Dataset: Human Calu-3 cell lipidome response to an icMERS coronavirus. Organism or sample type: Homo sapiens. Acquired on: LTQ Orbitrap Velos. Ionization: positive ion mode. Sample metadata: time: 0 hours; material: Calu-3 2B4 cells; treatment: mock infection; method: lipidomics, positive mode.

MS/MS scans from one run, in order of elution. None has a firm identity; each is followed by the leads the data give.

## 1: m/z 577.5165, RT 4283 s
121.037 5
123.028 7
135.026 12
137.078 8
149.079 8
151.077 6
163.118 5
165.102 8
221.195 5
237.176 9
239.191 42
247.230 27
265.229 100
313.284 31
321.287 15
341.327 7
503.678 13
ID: Best ion formula, uncertain: C37H69O4+. A better scan would help confirm this. Some main peaks are unassigned, so the spectrum may be mixed.

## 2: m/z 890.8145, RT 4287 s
563.664 6
577.652 21
591.679 100 C42H87+
603.653 38
617.669 14
873.918 12
ID: Composition C56H108NO6+; not identified further. Likely class: Glycerolipids. A better scan would help confirm this.

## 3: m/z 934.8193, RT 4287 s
95.085 10 C7H11+
109.101 9 C8H13+
184.073 13 C9H12O4+•
265.253 13 C18H33O+
601.519 19 C39H69O4+
603.536 26 C39H71O4+
604.536 11
605.553 15 C39H73O4+
623.501 25 C41H67O4+
625.515 27
626.522 13
627.533 38 C41H71O4+
628.539 16
629.551 68 C41H73O4+
630.554 28
631.566 14 C41H75O4+
649.517 31 C43H69O4+
650.520 14
651.532 100 C43H71O4+
652.537 45
653.549 19 C43H73O4+
677.548 17 C45H73O4+
ID: Best ion formula, uncertain: C61H108NO5+.

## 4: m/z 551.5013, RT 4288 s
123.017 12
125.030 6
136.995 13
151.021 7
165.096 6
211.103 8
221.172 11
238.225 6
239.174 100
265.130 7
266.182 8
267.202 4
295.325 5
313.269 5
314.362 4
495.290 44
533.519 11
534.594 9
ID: Composition C35H67O4+; not identified further. A better scan would help confirm this. Some main peaks are unassigned, so the spectrum may be mixed.

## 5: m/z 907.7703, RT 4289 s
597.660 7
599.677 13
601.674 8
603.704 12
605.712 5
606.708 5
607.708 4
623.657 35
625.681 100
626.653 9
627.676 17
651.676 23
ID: Composition C57H104NaO6+; not identified further. A better scan would help confirm this.

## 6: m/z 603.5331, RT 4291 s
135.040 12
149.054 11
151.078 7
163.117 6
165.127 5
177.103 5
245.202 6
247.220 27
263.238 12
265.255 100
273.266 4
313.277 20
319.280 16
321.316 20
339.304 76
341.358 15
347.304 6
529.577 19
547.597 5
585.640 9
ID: Best ion formula, uncertain: C39H71O4+.

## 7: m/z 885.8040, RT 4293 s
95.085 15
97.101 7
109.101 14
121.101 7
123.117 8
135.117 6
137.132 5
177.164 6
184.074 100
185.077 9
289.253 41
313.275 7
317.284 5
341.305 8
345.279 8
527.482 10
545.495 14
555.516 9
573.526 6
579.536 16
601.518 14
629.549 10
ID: Low-mass fragments fit 137.132 C10H17+, 135.117 C10H15+, 123.117 C9H15+, 121.101 C9H13+, 109.101 C8H13+, 97.101 C7H13+, 95.085 C7H11+. No confident formula. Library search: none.

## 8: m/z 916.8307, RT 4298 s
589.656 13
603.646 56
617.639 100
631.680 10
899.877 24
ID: Best ion formula, uncertain: C58H110NO6+.

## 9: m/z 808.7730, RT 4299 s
509.532 27 C34H69O2+
523.527 13
535.543 100 C36H71O2+
537.563 20 C36H73O2+
549.531 10
563.583 76
791.704 42
ID: Best ion formula, uncertain: C51H102NO5+. A better scan would help confirm this.

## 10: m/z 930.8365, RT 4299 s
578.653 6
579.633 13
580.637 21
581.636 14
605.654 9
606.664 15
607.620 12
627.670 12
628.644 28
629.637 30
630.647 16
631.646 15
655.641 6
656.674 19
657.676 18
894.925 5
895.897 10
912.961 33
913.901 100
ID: Composition C59H110NO6+; not identified further. The selected precursor is its M+2 isotope peak.

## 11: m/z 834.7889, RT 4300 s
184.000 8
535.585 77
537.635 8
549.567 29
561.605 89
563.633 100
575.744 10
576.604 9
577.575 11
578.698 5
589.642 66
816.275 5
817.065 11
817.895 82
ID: Best ion formula, uncertain: C53H104NO5+.

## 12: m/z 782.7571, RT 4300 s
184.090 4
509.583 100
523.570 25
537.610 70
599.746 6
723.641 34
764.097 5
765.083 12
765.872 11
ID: Composition C49H100NO5+; not identified further. A better scan would help confirm this.

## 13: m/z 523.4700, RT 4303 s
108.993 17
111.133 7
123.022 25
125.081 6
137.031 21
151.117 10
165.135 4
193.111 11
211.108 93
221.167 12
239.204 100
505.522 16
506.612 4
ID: Composition C33H63O4+; not identified further. A better scan would help confirm this. Some main peaks are unassigned, so the spectrum may be mixed.

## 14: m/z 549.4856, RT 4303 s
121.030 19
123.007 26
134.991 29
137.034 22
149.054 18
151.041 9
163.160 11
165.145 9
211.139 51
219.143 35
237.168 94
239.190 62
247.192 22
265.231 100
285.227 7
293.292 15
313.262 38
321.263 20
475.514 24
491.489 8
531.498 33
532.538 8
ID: Composition C35H65O4+; not identified further. A better scan would help confirm this. Some main peaks are unassigned, so the spectrum may be mixed.

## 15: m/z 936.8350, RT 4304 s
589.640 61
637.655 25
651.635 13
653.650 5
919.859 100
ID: Best ion formula, uncertain: C61H110NO5+.
